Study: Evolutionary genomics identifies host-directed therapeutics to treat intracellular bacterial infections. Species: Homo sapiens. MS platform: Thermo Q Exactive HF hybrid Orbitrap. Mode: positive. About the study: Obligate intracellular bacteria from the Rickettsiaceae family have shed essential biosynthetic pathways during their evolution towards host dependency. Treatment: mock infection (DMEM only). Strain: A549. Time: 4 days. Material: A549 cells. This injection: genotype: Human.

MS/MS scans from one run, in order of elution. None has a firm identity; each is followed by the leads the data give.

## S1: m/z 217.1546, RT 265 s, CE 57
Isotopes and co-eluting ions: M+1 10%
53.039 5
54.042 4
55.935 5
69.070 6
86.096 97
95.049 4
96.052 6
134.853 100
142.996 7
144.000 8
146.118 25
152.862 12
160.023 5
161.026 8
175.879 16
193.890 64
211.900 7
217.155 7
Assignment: C10H21N2O3+; most likely C10H20N2O3 as [M+H]+. No structure assigned. Some main peaks are unassigned, so the spectrum may be mixed.

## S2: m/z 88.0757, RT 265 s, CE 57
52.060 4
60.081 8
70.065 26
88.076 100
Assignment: C4H10NO+; most likely C4H9NO as [M+H]+. No structure assigned. The spectrum may be mixed.
Structure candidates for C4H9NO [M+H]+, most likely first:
  0.26 2-(1-Aziridinyl)ethanol, OCCN1CC1
  0.04 (1-methylaziridin-2-yl)methanol, CN1CC1CO
  0.03 1-(methylamino)prop-2-en-1-ol, C=CC(O)NC
  0.67 other

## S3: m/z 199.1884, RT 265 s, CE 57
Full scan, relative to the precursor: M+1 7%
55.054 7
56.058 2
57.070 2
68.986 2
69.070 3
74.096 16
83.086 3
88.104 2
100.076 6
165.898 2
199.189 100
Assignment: [M+H]+ of C12H23NO; best candidate, uncertain: Azacyclotridecan-2-one, O=C1CCCCCCCCCCCN1. What was isolated is the M+1 isotope of that ion.

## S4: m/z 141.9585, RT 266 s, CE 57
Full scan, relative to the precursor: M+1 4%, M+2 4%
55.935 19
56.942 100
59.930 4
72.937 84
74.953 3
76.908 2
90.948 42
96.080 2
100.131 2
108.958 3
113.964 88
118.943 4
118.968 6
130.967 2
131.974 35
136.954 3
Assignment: Likely inorganic or metal-containing ion.

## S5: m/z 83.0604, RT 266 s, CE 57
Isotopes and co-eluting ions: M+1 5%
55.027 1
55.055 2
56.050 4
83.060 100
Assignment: C4H7N2+; most likely C4H6N2 as [M+H]+. No structure assigned. A better scan would help confirm this.
Structure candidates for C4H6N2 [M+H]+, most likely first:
  0.31 Fomepizole, Cc1cn[nH]c1
  0.05 4-methylimidazole, Cc1cnc[nH]1
  0.03 N-methylpyrazole, Cn1cccn1
  0.03 5-methyl-1H-pyrazole, Cc1ccn[nH]1
  0.03 1-Methylimidazole, Cn1ccnc1
  0.55 other

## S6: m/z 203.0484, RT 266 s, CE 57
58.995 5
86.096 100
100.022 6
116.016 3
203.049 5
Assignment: Ion formula probably C7H11N2O3S+. The call may need more than this one scan. Some main peaks are unassigned, so the spectrum may be mixed. The spectrum may be mixed.

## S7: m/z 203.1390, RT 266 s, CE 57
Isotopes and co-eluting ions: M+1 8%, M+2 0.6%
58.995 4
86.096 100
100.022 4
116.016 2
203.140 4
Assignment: Ion formula probably C9H19N2O3+. Class: Carboxylic acids and derivatives.
Structure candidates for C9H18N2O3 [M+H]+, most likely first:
  0.24 Leu-ala, CC(C)CC(N)C(=O)NC(C)C(=O)O
  0.04 Ala-Leu, CC(C)CC(NC(=O)C(C)N)C(=O)O
  0.72 other

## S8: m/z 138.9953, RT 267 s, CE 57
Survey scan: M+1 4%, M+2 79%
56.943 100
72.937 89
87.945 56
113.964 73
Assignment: Likely inorganic or metal-containing ion.
